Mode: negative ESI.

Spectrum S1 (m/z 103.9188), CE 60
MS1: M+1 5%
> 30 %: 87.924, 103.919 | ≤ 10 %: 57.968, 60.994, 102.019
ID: Reads as inorganic or metal-containing ion. (p = 0.65). Retention 0.1 min.

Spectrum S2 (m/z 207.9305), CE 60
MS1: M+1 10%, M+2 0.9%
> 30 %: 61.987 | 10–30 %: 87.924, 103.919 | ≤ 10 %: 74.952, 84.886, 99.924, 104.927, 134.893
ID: Reads as inorganic or metal-containing ion. (p = 0.80). Retention 0.1 min.

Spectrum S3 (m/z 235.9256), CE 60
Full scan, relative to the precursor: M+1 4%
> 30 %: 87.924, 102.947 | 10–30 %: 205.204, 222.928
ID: Reads as inorganic or metal-containing ion. (p = 0.65). Retention 0.1 min.

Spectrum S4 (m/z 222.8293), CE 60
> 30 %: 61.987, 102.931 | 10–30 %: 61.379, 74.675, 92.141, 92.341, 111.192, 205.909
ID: Reads as inorganic or metal-containing ion. This scan alone may not settle the call. (p = 0.78). Retention 0.1 min.

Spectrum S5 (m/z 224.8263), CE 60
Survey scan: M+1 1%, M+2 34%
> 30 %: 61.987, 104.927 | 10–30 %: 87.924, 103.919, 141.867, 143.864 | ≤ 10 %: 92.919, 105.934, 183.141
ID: Reads as inorganic or metal-containing ion. (p = 0.80). Retention 0.2 min.

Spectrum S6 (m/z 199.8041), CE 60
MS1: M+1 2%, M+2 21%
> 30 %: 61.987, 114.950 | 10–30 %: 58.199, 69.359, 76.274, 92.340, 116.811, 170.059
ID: Reads as inorganic or metal-containing ion. This scan alone may not settle the call. (p = 0.78). Retention 0.2 min.

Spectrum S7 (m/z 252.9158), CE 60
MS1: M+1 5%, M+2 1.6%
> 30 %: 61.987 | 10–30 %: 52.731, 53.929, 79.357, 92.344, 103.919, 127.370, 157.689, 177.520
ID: Reads as inorganic or metal-containing ion. This scan alone may not settle the call. (p = 0.78). Retention 0.2 min.

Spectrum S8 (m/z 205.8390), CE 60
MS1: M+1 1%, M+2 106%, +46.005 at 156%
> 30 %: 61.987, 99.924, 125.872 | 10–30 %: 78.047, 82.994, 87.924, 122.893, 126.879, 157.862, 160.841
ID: Reads as inorganic or metal-containing ion. (p = 0.80). Retention 0.2 min.

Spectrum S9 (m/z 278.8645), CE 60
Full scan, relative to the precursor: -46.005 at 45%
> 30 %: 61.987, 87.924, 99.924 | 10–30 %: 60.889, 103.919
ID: Reads as inorganic or metal-containing ion. This scan alone may not settle the call. (p = 0.78). Retention 0.2 min.

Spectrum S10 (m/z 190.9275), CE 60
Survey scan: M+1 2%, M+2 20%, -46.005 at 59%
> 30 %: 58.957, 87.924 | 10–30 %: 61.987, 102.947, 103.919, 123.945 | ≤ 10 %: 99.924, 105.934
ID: Reads as inorganic or metal-containing ion. (p = 0.80). Retention 0.2 min.

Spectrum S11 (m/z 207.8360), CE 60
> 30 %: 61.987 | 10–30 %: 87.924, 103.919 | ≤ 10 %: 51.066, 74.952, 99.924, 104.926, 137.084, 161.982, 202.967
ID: Reads as inorganic or metal-containing ion. (p = 0.80) The spectrum may be mixed. Retention 0.2 min.

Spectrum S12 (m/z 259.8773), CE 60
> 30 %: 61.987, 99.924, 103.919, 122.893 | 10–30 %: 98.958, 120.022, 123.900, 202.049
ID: Reads as inorganic or metal-containing ion. (p = 0.80). Retention 0.2 min.

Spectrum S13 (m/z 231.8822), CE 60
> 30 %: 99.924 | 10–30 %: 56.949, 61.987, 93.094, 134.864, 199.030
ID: Reads as inorganic or metal-containing ion. (p = 0.80). Retention 0.2 min.

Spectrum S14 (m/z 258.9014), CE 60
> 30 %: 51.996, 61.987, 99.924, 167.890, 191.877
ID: Reads as inorganic or metal-containing ion. (p = 0.65). Retention 0.2 min.

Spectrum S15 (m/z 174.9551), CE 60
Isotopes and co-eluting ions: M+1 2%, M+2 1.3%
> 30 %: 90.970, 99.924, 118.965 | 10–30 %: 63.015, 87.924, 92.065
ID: Reads as inorganic or metal-containing ion. (p = 0.80). Retention 0.3 min.

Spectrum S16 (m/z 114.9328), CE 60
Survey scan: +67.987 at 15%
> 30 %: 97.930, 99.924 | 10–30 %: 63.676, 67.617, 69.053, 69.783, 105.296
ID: Reads as inorganic or metal-containing ion. This scan alone may not settle the call. (p = 0.78). Retention 0.3 min.

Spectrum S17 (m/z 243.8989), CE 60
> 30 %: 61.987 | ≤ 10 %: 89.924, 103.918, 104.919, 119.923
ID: Reads as inorganic or metal-containing ion. This scan alone may not settle the call. (p = 0.78). Retention 0.3 min.

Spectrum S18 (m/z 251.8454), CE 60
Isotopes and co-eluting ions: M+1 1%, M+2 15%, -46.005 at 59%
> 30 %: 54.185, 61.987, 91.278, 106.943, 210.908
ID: Reads as inorganic or metal-containing ion. This scan alone may not settle the call. (p = 0.78). Retention 0.4 min.

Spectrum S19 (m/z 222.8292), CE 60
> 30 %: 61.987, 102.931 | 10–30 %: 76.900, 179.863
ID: Reads as inorganic or metal-containing ion. (p = 0.80). Retention 0.4 min.

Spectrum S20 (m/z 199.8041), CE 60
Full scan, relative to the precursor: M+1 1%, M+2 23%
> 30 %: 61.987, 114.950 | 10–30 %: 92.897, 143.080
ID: Reads as inorganic or metal-containing ion. (p = 0.65). Retention 0.4 min.

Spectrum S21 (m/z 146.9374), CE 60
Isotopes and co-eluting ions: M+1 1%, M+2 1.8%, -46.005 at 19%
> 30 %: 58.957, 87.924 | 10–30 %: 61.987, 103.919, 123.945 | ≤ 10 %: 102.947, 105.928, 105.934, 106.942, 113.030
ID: Reads as inorganic or metal-containing ion. (p = 0.80). Retention 0.4 min.

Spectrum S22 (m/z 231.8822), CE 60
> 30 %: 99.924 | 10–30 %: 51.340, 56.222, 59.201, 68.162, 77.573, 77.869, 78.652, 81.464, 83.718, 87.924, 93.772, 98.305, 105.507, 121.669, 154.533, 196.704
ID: Reads as inorganic or metal-containing ion. This scan alone may not settle the call. (p = 0.78). Retention 0.5 min.

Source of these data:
Organism: Rattus norvegicus
MS platform: Thermo Q Exactive Orbitrap
Dose: 0.315 g/kg body weight
Treatment: Rhododendron molle extract
Material: feces
Health: CCl4-induced liver fibrosis
Time: 2 weeks
Sample metadata: concentration: 0.315g/kg (body weight)
Study: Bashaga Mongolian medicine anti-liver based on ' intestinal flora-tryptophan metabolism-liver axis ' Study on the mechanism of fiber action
